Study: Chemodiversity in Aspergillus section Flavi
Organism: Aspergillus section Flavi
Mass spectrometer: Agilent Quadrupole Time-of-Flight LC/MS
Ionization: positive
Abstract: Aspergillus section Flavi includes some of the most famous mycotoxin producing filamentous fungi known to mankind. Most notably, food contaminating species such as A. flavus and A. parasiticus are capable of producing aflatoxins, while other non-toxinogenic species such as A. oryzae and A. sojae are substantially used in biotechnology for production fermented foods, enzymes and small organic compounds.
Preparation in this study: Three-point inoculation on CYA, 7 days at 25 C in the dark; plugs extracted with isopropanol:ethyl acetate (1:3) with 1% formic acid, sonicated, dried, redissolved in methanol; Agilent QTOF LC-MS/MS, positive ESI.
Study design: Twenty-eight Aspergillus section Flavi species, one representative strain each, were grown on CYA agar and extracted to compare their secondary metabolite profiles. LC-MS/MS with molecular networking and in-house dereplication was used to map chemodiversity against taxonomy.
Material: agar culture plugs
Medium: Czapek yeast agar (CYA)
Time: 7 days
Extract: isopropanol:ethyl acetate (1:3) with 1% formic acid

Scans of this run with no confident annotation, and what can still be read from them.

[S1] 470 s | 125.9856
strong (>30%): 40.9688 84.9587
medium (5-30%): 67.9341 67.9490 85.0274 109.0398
Likely inorganic or metal-containing ion. Confidence 0.80.

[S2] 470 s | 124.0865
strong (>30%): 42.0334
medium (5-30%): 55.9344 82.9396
Likely formula C6H9N3 ([M+H]+, ion C6H10N3+). Confidence 0.77.
Peak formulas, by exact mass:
  42.0334 = C2H4N+
Structure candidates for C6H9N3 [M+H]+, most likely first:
  0.33 benzene-1,3,5-triamine, Nc1cc(N)cc(N)c1
  0.09 3,3'-Iminobispropanenitrile, N#CCCNCCC#N
  0.07 benzene-1,2,4-triamine, Nc1ccc(N)c(N)c1
  0.04 2-amino-4,6-dimethylpyrimidine, Cc1cc(C)nc(N)n1
  0.47 none of these

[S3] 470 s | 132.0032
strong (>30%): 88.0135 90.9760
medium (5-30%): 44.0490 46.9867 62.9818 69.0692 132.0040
Likely inorganic or metal-containing ion. A better scan would help confirm this. Confidence 0.78.

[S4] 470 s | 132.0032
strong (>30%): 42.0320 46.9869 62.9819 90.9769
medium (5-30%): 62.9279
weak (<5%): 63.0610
Likely inorganic or metal-containing ion. Confidence 0.80.

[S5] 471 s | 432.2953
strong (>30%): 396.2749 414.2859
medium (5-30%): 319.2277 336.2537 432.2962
Likely formula C22H41NO7 ([M+H]+, ion C22H42NO7+). Confidence 0.73.
Peak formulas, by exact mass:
  336.2537 = C20H34NO3+
  396.2749 = C22H38NO5+
  414.2859 = C22H40NO6+
  432.2962 = C22H42NO7+ (precursor)
Structure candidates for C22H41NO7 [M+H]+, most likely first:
  0.06 4-acetyloxy-2-amino-3,5,14-trihydroxyicos-6-enoic acid, CCCCCCC(O)CCCCCCC=CC(O)C(OC(C)=O)C(O)C(N)C(=O)O
  0.04 Sphingofungin C, CCCCCCC(O)CCCCCCC=CC(OC(C)=O)C(O)C(O)C(N)C(=O)O
  0.90 none of these

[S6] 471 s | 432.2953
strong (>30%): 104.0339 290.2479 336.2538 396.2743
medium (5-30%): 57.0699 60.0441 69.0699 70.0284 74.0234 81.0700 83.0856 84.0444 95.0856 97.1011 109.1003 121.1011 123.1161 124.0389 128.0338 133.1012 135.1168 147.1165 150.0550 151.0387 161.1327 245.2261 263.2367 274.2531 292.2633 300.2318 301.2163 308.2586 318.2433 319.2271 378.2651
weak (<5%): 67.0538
Tentatively 4-acetyloxy-2-amino-3,5,14-trihydroxyicos-6-enoic acid, CCCCCCC(O)CCCCCCC=CC(O)C(OC(C)=O)C(O)C(N)C(=O)O or a related isomer (C22H41NO7, [M+H]+). Confidence 0.67.
Peak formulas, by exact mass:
  57.0699 = C4H9+
  60.0441 = C2H6NO+
  67.0538 = C5H7+
  69.0699 = C5H9+
  70.0284 = C3H4NO+
  74.0234 = C2H4NO2+
  81.0700 = C6H9+
  83.0856 = C6H11+
  84.0444 = C4H6NO+
  95.0856 = C7H11+
  97.1011 = C7H13+
  104.0339 = C3H6NO3+
  109.1003 = C8H13+
  121.1011 = C9H13+
  123.1161 = C9H15+
  124.0389 = C6H6NO2+
  128.0338 = C5H6NO3+
  133.1012 = C10H13+
  135.1168 = C10H15+
  147.1165 = C11H15+
  150.0550 = C8H8NO2+
  151.0387 = C8H7O3+
  161.1327 = C12H17+
  263.2367 = C18H31O+
  274.2531 = C19H32N+
  290.2479 = C19H32NO+
  292.2633 = C19H34NO+
  300.2318 = C20H30NO+
  301.2163 = C20H29O2+
  308.2586 = C19H34NO2+
  318.2433 = C20H32NO2+
  319.2271 = C20H31O3+
  336.2538 = C20H34NO3+
  396.2743 = C22H38NO5+

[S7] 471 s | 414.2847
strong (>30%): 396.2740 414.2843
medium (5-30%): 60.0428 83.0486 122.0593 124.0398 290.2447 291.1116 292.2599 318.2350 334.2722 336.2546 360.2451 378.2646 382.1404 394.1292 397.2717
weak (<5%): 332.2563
Likely formula C22H39NO6 ([M+H]+, ion C22H40NO6+). A better scan would help confirm this. Confidence 0.85.
Peak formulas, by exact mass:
  83.0486 = C5H7O+
  122.0593 = C7H8NO+
  124.0398 = C6H6NO2+
  332.2563 = C21H34NO2+
  334.2722 = C21H36NO2+
  378.2646 = C22H36NO4+
  396.2740 = C22H38NO5+
  414.2843 = C22H40NO6+ (precursor)

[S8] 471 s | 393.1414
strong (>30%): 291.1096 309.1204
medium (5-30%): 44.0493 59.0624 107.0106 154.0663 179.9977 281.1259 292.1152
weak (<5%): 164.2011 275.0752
Tentative composition C20H22N2NaO5+. A better scan would help confirm this. Confidence 0.72.
Peak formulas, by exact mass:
  44.0493 = C2H6N+
  107.0106 = C4H4NaO2+
  281.1259 = C15H18N2NaO2+
  291.1096 = C16H16N2NaO2+
  309.1204 = C16H18N2NaO3+
Structure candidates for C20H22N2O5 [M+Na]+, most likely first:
  0.14 Speradine D, CC(=O)CC(=O)N1C(=O)C2C(Cc3cccc4c3C2(O)C(=O)N4C)C1(C)C
  0.86 none of these

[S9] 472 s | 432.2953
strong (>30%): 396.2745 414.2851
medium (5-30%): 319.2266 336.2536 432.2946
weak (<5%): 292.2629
Likely formula C22H41NO7 ([M+H]+, ion C22H42NO7+). Confidence 0.73.
Peak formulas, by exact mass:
  292.2629 = C19H34NO+
  319.2266 = C20H31O3+
  336.2536 = C20H34NO3+
  396.2745 = C22H38NO5+
  414.2851 = C22H40NO6+
  432.2946 = C22H42NO7+ (precursor)
Structure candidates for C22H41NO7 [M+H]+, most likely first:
  0.06 4-acetyloxy-2-amino-3,5,14-trihydroxyicos-6-enoic acid, CCCCCCC(O)CCCCCCC=CC(O)C(OC(C)=O)C(O)C(N)C(=O)O
  0.04 Sphingofungin C, CCCCCCC(O)CCCCCCC=CC(OC(C)=O)C(O)C(O)C(N)C(=O)O
  0.90 none of these

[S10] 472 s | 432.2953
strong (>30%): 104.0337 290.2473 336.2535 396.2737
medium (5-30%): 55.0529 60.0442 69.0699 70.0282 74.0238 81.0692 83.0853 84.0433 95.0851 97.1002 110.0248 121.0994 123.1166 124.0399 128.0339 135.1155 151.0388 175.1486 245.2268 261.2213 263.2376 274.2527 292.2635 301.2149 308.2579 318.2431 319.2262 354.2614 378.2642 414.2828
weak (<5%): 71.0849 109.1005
Tentatively 4-acetyloxy-2-amino-3,5,14-trihydroxyicos-6-enoic acid, CCCCCCC(O)CCCCCCC=CC(O)C(OC(C)=O)C(O)C(N)C(=O)O or a related isomer (C22H41NO7, [M+H]+). Confidence 0.67.
Peak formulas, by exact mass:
  60.0442 = C2H6NO+
  69.0699 = C5H9+
  70.0282 = C3H4NO+
  71.0849 = C5H11+
  74.0238 = C2H4NO2+
  81.0692 = C6H9+
  83.0853 = C6H11+
  84.0433 = C4H6NO+
  95.0851 = C7H11+
  97.1002 = C7H13+
  104.0337 = C3H6NO3+
  109.1005 = C8H13+
  123.1166 = C9H15+
  124.0399 = C6H6NO2+
  128.0339 = C5H6NO3+
  135.1155 = C10H15+
  151.0388 = C8H7O3+
  175.1486 = C13H19+
  274.2527 = C19H32N+
  290.2473 = C19H32NO+
  292.2635 = C19H34NO+
  301.2149 = C20H29O2+
  308.2579 = C19H34NO2+
  318.2431 = C20H32NO2+
  319.2262 = C20H31O3+
  336.2535 = C20H34NO3+
  354.2614 = C20H36NO4+
  378.2642 = C22H36NO4+
  396.2737 = C22H38NO5+
  414.2828 = C22H40NO6+

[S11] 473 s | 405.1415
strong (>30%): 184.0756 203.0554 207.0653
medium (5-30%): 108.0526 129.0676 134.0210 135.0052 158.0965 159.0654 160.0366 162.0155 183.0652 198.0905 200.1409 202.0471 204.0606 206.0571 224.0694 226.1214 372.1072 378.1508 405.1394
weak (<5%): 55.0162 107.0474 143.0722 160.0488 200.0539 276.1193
Small ions: 158.0965 C11H12N+. Formula candidates: C21H22N2NaO5+ 0.34. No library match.

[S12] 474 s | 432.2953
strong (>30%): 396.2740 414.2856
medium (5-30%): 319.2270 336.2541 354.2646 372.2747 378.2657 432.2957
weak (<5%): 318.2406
Likely formula C22H41NO7 ([M+H]+, ion C22H42NO7+). Confidence 0.72.
Peak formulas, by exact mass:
  318.2406 = C20H32NO2+
  319.2270 = C20H31O3+
  372.2747 = C20H38NO5+
  396.2740 = C22H38NO5+
  414.2856 = C22H40NO6+
  432.2957 = C22H42NO7+ (precursor)
Structure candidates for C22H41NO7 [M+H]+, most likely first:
  0.06 4-acetyloxy-2-amino-3,5,14-trihydroxyicos-6-enoic acid, CCCCCCC(O)CCCCCCC=CC(O)C(OC(C)=O)C(O)C(N)C(=O)O
  0.04 Sphingofungin C, CCCCCCC(O)CCCCCCC=CC(OC(C)=O)C(O)C(O)C(N)C(=O)O
  0.90 none of these

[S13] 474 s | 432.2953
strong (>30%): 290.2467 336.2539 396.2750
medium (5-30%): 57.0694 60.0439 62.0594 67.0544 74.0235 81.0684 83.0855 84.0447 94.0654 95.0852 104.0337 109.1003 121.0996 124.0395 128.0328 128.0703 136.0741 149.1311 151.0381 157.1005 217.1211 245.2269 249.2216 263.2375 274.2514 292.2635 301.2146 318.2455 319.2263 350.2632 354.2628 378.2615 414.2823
Tentatively 4-acetyloxy-2-amino-3,5,14-trihydroxyicos-6-enoic acid, CCCCCCC(O)CCCCCCC=CC(O)C(OC(C)=O)C(O)C(N)C(=O)O or a related isomer (C22H41NO7, [M+H]+). Confidence 0.66.
Peak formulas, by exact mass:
  57.0694 = C4H9+
  60.0439 = C2H6NO+
  62.0594 = C2H8NO+
  67.0544 = C5H7+
  74.0235 = C2H4NO2+
  83.0855 = C6H11+
  84.0447 = C4H6NO+
  94.0654 = C6H8N+
  95.0852 = C7H11+
  104.0337 = C3H6NO3+
  109.1003 = C8H13+
  124.0395 = C6H6NO2+
  128.0703 = C6H10NO2+
  149.1311 = C11H17+
  151.0381 = C8H7O3+
  157.1005 = C12H13+
  217.1211 = C14H17O2+
  249.2216 = C17H29O+
  274.2514 = C19H32N+
  290.2467 = C19H32NO+
  292.2635 = C19H34NO+
  301.2146 = C20H29O2+
  319.2263 = C20H31O3+
  336.2539 = C20H34NO3+
  354.2628 = C20H36NO4+
  378.2615 = C22H36NO4+
  396.2750 = C22H38NO5+
  414.2823 = C22H40NO6+

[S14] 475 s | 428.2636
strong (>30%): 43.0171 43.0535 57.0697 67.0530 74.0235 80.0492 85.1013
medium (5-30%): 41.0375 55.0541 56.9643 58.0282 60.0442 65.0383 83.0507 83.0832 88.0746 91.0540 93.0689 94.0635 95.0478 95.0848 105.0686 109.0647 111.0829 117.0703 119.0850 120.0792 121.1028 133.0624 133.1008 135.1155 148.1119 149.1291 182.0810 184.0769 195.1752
Formula candidates: C22H38NO7+ 0.67. Under C22H38NO7+: main product ions: 182.0810 C9H12NO3+, 135.1155 C10H15+, 133.1008 C10H13+, 119.0850 C9H11+, 117.0703 C9H9+, 109.0647 C7H9O+, 105.0686 C8H9+, 95.0848 C7H11+, 93.0689 C7H9+, 91.0540 C7H7+, 85.1013 C6H13+, 65.0383 C5H5+, 57.0697 C4H9+, 55.0541 C4H7+, 43.0535 C3H7+, 43.0171 C2H3O+, 41.0375 C3H5+. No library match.

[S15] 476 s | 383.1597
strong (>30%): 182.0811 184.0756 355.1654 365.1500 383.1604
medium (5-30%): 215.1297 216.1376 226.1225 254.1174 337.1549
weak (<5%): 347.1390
Losses from the precursor: H2O to 365.1500, CO to 355.1654, CH2O2 to 337.1549, C5H7NO3 to 254.1174. Formula: undetermined. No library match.

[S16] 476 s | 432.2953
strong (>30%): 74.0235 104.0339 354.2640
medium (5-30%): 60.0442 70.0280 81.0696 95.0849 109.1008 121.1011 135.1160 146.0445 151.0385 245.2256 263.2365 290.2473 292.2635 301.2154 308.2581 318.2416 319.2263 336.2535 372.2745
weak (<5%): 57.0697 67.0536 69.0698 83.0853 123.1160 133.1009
[M+H]+ of C22H41NO7; probably 4-acetyloxy-2-amino-3,5,14-trihydroxyicos-6-enoic acid, CCCCCCC(O)CCCCCCC=CC(O)C(OC(C)=O)C(O)C(N)C(=O)O or a near isomer. Confidence 0.78.
Peak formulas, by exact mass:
  57.0697 = C4H9+
  60.0442 = C2H6NO+
  67.0536 = C5H7+
  69.0698 = C5H9+
  70.0280 = C3H4NO+
  74.0235 = C2H4NO2+
  81.0696 = C6H9+
  83.0853 = C6H11+
  95.0849 = C7H11+
  104.0339 = C3H6NO3+
  109.1008 = C8H13+
  121.1011 = C9H13+
  123.1160 = C9H15+
  133.1009 = C10H13+
  135.1160 = C10H15+
  146.0445 = C5H8NO4+
  151.0385 = C8H7O3+
  263.2365 = C18H31O+
  290.2473 = C19H32NO+
  292.2635 = C19H34NO+
  301.2154 = C20H29O2+
  308.2581 = C19H34NO2+
  318.2416 = C20H32NO2+
  319.2263 = C20H31O3+
  336.2535 = C20H34NO3+
  354.2640 = C20H36NO4+
  372.2745 = C20H38NO5+
Structure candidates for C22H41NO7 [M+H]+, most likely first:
  0.21 Sphingofungin C, CCCCCCC(O)CCCCCCC=CC(OC(C)=O)C(O)C(O)C(N)C(=O)O
  0.04 4-acetyloxy-2-amino-3,5,14-trihydroxyicos-6-enoic acid, CCCCCCC(O)CCCCCCC=CC(O)C(OC(C)=O)C(O)C(N)C(=O)O
  0.75 none of these
